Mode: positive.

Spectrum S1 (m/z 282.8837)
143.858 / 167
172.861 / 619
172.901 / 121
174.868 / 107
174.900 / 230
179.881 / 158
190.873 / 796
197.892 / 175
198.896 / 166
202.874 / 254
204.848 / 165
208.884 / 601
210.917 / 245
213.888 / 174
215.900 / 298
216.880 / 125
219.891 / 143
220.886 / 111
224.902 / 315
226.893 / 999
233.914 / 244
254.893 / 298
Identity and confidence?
Likely inorganic or metal-containing ion. (p = 0.80). RT = 12.4 min

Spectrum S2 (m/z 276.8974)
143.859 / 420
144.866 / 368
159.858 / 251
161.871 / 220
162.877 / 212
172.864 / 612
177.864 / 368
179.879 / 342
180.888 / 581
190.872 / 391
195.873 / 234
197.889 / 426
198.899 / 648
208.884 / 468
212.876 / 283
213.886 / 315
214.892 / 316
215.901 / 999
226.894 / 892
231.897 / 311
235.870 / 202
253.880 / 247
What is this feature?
Likely inorganic or metal-containing ion. (p = 0.80). RT = 12.4 min

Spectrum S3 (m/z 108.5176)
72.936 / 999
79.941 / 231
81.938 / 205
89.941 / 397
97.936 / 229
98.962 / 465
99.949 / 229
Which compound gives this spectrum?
Likely inorganic or metal-containing ion. (p = 0.80). RT = 12.5 min

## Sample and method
Instrument: maXis
Sample: blank or medium control
